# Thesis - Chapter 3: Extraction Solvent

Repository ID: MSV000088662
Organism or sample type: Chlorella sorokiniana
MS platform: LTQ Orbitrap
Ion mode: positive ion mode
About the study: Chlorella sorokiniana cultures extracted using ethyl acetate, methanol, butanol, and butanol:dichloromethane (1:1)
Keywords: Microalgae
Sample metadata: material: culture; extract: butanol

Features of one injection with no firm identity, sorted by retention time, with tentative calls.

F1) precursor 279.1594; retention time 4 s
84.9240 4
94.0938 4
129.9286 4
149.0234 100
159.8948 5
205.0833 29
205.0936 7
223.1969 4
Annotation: Ion C16H23O4+, likely [M+H]+ of C16H22O4; structure open. Class: Benzene and substituted derivatives. This scan alone may not settle the call. Confidence 0.93.

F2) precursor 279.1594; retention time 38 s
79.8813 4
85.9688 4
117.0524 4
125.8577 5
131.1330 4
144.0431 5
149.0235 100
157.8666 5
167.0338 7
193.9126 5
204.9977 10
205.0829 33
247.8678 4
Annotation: Ion C16H23O4+, likely [M+H]+ of C16H22O4; structure open. Class: Benzene and substituted derivatives. This scan alone may not settle the call. Confidence 0.91.
Fragment ions: 167.0338: C8H7O4+ loss of C8H16
Candidates for C16H22O4 [M+H]+, with the chance of each: Dibutyl phthalate, CCCCOC(=O)c1ccccc1C(=O)OCCCC: 0.28 | Diisobutyl phthalate, CC(C)COC(=O)c1ccccc1C(=O)OCC(C)C: 0.05 | Dibutyl terephthalate, CCCCOC(=O)c1ccc(C(=O)OCCCC)cc1: 0.03 | something else: 0.64

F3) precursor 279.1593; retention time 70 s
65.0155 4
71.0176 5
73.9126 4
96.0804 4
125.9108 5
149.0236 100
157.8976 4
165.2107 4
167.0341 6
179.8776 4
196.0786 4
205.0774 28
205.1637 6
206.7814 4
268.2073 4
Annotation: Ion formula C16H23O4+; adduct and structure open. Class: Benzene and substituted derivatives. This scan alone may not settle the call. Confidence 0.91.
Fragment ions: 167.0341: C8H7O4+ loss of C8H16

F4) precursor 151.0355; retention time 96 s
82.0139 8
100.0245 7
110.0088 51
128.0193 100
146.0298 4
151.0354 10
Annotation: Reads as magnesium adduct ion (MgC5H7N2O2+). Confidence 0.56.

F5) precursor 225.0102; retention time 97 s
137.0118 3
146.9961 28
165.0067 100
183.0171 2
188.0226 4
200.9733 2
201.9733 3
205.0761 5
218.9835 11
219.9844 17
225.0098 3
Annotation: Best ion formula, uncertain: C7H10KN2O2S+. Confidence 0.89.
Fragment ions: 146.9961: C5H4KN2O+ loss of C2H6OS | 165.0067: C5H6KN2O2+ loss of C2H4S | 225.0098: C7H10KN2O2S+ precursor

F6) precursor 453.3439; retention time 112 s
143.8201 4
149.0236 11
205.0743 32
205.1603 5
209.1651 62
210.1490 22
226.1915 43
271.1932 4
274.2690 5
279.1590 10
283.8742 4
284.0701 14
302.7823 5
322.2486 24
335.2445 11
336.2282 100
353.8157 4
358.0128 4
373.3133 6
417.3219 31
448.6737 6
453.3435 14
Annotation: Best ion formula, uncertain: C24H45N4O4+. Confidence 0.89.
Fragment ions: 205.0743: C11H11NO3+• | 209.1651: C12H21N2O+ | 210.1490: C12H20NO2+ | 226.1915: C12H24N3O+ | 279.1590: C16H23O4+ loss of C8H22N4 | 322.2486: C18H32N3O2+ loss of C6H13NO2 | 335.2445: C18H31N4O2+ loss of C6H14O2 | 336.2282: C18H30N3O3+ loss of C6H15NO | 417.3219: C24H41N4O2+ loss of 2 H2O | 453.3435: C24H45N4O4+ precursor

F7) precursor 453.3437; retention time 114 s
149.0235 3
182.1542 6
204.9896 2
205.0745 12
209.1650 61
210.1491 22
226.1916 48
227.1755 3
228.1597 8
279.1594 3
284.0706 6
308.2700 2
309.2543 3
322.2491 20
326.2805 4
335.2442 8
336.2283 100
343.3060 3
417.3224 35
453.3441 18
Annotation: Best ion formula, uncertain: C24H45N4O4+. Confidence 0.89.
Fragment ions: 182.1542: C11H20NO+ | 209.1650: C12H21N2O+ | 210.1491: C12H20NO2+ | 226.1916: C12H24N3O+ | 228.1597: C12H22NO3+ | 322.2491: C18H32N3O2+ loss of C6H13NO2 | 335.2442: C18H31N4O2+ loss of C6H14O2 | 336.2283: C18H30N3O3+ loss of C6H15NO | 417.3224: C24H41N4O2+ loss of 2 H2O | 453.3441: C24H45N4O4+ precursor

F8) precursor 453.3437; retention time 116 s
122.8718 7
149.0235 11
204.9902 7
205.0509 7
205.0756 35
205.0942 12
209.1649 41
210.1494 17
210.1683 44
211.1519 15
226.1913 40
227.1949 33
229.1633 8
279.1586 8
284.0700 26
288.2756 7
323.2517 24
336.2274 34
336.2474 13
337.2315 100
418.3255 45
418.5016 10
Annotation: Best ion formula, uncertain: C24H45N4O4+. This scan alone may not settle the call. Much of the strong signal is not assigned to this ion.

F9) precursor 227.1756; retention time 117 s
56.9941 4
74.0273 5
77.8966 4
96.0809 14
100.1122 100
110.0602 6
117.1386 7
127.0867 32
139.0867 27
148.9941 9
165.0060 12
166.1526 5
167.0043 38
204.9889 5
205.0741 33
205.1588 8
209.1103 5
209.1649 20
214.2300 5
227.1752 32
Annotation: Best ion formula, uncertain: C12H23N2O2+. This scan alone may not settle the call. Confidence 0.78.
Fragment ions: 96.0809: C6H10N+ loss of C6H13NO2 | 100.1122: C6H14N+ loss of C6H9NO2 | 110.0602: C6H8NO+ loss of C6H15NO | 117.1386: C6H17N2+ loss of C6H6O2 | 127.0867: C6H11N2O+ loss of C6H12O | 139.0867: C7H11N2O+ loss of C5H12O | 209.1649: C12H21N2O+ loss of H2O | 227.1752: C12H23N2O2+ precursor

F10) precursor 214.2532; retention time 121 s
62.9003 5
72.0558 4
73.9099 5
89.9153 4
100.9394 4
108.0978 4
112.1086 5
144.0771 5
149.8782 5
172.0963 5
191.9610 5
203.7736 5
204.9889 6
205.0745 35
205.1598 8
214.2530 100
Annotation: No formula scored well. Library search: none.

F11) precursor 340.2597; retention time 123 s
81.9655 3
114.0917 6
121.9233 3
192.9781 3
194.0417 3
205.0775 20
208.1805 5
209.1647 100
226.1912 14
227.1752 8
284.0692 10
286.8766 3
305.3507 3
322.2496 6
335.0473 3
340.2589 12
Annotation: [M+H]+ of C18H33N3O3; best candidate, uncertain: O=C1CCCCCNC(=O)CCCCCNC(=O)CCCCCN1. Confidence 0.59.
Fragment ions: 114.0917: C6H12NO+ | 208.1805: C12H22N3+ loss of C6H12O3 | 209.1647: C12H21N2O+ loss of C6H13NO2 | 226.1912: C12H24N3O+ loss of C6H10O2 | 227.1752: C12H23N2O2+ loss of C6H11NO | 322.2496: C18H32N3O2+ loss of H2O | 340.2589: C18H34N3O3+ precursor
Candidates for C18H33N3O3 [M+H]+, with the chance of each: O=C1CCCCCNC(=O)CCCCCNC(=O)CCCCCN1: 0.59 | something else: 0.41

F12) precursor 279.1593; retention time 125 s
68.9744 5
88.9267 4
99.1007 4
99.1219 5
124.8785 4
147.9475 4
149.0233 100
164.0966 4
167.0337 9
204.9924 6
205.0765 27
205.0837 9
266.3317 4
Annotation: Ion C16H23O4+, likely [M+H]+ of C16H22O4; structure open. Class: Benzene and substituted derivatives. This scan alone may not settle the call. Confidence 0.74.
Fragment ions: 167.0337: C8H7O4+ loss of C8H16
Candidates for C16H22O4 [M+H]+, with the chance of each: Dibutyl phthalate, CCCCOC(=O)c1ccccc1C(=O)OCCCC: 0.35 | Diisobutyl phthalate, CC(C)COC(=O)c1ccccc1C(=O)OCC(C)C: 0.04 | something else: 0.61

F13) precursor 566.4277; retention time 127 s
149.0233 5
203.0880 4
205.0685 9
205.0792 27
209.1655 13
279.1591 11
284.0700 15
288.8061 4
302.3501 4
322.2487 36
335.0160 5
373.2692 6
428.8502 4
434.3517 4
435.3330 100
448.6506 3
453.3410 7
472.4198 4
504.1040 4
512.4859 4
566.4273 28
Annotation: Best ion formula, uncertain: C30H56N5O5+. Confidence 0.51.
Fragment ions: 209.1655: C12H21N2O+ | 279.1591: C16H23O4+ | 322.2487: C18H32N3O2+ | 373.2692: C19H37N2O5+ loss of C11H19N3 | 434.3517: C29H44N3+ loss of CH12N2O5 | 435.3330: C24H43N4O3+ loss of C6H13NO2 | 566.4273: C30H56N5O5+ precursor

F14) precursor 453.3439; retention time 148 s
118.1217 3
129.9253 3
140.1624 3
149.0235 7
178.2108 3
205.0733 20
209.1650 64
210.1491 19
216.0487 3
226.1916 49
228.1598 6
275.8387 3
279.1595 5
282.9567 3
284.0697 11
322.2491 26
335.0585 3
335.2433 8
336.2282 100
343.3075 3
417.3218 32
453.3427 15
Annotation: Best ion formula, uncertain: C24H45N4O4+. Confidence 0.89.
Fragment ions: 205.0733: C11H11NO3+• | 209.1650: C12H21N2O+ | 210.1491: C12H20NO2+ | 226.1916: C12H24N3O+ | 228.1598: C12H22NO3+ | 279.1595: C16H23O4+ loss of C8H22N4 | 322.2491: C18H32N3O2+ loss of C6H13NO2 | 335.2433: C18H31N4O2+ loss of C6H14O2 | 336.2282: C18H30N3O3+ loss of C6H15NO | 417.3218: C24H41N4O2+ loss of 2 H2O | 453.3427: C24H45N4O4+ precursor

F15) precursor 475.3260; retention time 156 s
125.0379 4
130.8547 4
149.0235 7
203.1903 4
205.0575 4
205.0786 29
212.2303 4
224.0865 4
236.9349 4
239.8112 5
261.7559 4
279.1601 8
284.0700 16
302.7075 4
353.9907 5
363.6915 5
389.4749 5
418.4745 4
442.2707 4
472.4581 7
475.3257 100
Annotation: Best ion formula, uncertain: C24H44N4NaO4+. Another ion of the same compound would help confirm this.

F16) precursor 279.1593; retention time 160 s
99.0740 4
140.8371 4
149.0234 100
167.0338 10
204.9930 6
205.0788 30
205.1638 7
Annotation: Best ion formula, uncertain: C16H23O4+. Class: Benzene and substituted derivatives. Confidence 0.70.
Fragment ions: 167.0338: C8H7O4+ loss of C8H16
Candidates for C16H22O4 [M+H]+, with the chance of each: Diisobutyl phthalate, CC(C)COC(=O)c1ccccc1C(=O)OCC(C)C: 0.21 | Dibutyl phthalate, CCCCOC(=O)c1ccccc1C(=O)OCCCC: 0.04 | something else: 0.75

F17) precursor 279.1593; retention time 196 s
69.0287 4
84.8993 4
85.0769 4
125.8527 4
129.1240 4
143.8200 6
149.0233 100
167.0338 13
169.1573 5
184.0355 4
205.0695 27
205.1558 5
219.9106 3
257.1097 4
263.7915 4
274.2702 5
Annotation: Ion C16H23O4+, likely [M+H]+ of C16H22O4; structure open. Class: Benzene and substituted derivatives. This scan alone may not settle the call. Confidence 0.73.
Fragment ions: 167.0338: C8H7O4+ loss of C8H16

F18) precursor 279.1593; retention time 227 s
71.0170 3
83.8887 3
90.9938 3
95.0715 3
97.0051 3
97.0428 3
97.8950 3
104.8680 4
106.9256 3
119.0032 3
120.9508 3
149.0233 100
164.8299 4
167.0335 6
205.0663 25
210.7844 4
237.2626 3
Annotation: Ion C16H23O4+, likely [M+H]+ of C16H22O4; structure open. Class: Benzene and substituted derivatives. This scan alone may not settle the call. Confidence 0.91.
Fragment ions: 167.0335: C8H7O4+ loss of C8H16

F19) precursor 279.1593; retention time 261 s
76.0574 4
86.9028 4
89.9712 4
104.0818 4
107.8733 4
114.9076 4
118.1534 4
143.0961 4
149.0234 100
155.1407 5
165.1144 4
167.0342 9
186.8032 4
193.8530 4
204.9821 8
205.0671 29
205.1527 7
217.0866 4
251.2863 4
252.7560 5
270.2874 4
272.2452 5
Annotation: Ion C16H23O4+, likely [M+H]+ of C16H22O4; structure open. Class: Benzene and substituted derivatives. This scan alone may not settle the call. Confidence 0.88.
Fragment ions: 167.0342: C8H7O4+ loss of C8H16 | 217.0866: C13H13O3+ loss of C3H10O

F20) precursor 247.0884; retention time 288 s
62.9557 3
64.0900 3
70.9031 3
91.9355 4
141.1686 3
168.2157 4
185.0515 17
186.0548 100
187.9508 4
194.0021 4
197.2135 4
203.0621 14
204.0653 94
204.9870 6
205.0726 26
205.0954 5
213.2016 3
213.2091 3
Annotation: Reads as calcium adduct ion (CaC12H17NO2+). Confidence 0.57.

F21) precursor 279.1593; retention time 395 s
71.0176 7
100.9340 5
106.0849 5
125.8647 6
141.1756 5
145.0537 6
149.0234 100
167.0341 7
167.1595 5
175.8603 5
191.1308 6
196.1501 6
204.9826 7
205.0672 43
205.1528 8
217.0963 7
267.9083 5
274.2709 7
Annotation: Ion C16H23O4+, likely [M+H]+ of C16H22O4; structure open. Class: Benzene and substituted derivatives. This scan alone may not settle the call. Confidence 0.93.
Fragment ions: 167.0341: C8H7O4+ loss of C8H16

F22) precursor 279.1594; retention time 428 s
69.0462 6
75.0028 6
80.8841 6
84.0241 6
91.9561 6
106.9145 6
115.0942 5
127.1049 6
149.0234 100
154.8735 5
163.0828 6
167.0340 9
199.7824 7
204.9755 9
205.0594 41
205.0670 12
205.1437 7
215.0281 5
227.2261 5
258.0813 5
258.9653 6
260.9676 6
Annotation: Ion C16H23O4+, likely [M+H]+ of C16H22O4; structure open. Class: Benzene and substituted derivatives. This scan alone may not settle the call. Confidence 0.80.
Fragment ions: 167.0340: C8H7O4+ loss of C8H16
Candidates for C16H22O4 [M+H]+, with the chance of each: Dibutyl phthalate, CCCCOC(=O)c1ccccc1C(=O)OCCCC: 0.24 | Diisobutyl phthalate, CC(C)COC(=O)c1ccccc1C(=O)OCC(C)C: 0.03 | something else: 0.73
